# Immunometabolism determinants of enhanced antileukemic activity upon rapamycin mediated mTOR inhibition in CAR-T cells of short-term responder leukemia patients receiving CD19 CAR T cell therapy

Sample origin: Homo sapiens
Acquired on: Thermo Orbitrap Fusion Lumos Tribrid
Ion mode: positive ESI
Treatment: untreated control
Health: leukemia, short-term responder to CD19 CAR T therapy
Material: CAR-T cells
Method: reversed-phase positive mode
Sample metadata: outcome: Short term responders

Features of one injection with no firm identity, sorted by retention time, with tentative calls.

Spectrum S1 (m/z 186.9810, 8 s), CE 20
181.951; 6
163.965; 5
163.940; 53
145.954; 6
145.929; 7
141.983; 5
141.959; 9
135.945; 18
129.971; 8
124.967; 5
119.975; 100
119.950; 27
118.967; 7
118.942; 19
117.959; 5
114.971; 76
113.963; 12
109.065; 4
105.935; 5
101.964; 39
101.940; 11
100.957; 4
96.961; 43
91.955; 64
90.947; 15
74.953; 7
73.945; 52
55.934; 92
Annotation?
Likely inorganic or metal-containing ion. The spectrum may be mixed.

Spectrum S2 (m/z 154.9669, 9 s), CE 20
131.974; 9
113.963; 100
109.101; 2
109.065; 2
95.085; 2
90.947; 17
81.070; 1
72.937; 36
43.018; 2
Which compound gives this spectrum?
Likely inorganic or metal-containing ion. The spectrum may be mixed.

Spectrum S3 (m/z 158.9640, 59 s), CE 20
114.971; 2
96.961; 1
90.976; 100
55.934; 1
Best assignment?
Likely inorganic or metal-containing ion.

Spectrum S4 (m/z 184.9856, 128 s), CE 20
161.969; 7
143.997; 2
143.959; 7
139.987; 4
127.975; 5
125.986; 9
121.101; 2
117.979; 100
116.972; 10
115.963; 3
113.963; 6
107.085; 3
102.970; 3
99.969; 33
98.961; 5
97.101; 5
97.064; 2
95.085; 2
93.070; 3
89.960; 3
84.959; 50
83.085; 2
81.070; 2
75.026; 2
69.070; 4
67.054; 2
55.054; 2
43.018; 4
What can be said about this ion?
Likely inorganic or metal-containing ion.

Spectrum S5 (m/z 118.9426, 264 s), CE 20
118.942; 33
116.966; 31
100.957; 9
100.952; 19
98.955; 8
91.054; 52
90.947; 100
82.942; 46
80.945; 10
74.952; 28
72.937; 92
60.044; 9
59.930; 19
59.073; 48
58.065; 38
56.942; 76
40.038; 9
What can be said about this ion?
Likely iron adduct ion: FeCH3O3+.

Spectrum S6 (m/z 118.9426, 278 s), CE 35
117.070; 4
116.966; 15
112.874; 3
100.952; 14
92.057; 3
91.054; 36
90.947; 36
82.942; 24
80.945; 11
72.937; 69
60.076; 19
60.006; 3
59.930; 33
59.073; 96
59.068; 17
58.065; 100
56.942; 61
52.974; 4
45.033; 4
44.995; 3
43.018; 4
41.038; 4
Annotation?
Mass differences fit CO to 90.947, CH2O2 to 72.937. No confident formula. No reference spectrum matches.

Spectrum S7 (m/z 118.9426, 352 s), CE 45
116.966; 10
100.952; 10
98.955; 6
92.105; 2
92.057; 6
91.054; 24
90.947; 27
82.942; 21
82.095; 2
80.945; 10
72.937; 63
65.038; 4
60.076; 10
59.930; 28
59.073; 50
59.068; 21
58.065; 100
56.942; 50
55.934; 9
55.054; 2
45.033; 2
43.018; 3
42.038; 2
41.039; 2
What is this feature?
Mass differences fit CO to 90.947, CH2O2 to 72.937. No confident formula. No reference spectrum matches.

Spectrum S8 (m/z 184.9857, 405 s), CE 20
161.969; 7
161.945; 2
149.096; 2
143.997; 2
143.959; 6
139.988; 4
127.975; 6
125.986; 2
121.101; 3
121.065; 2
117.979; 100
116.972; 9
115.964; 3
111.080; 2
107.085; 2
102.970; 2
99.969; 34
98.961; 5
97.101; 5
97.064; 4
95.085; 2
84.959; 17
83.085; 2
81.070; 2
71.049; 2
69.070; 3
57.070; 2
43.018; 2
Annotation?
Likely inorganic or metal-containing ion. This scan alone may not settle the call.
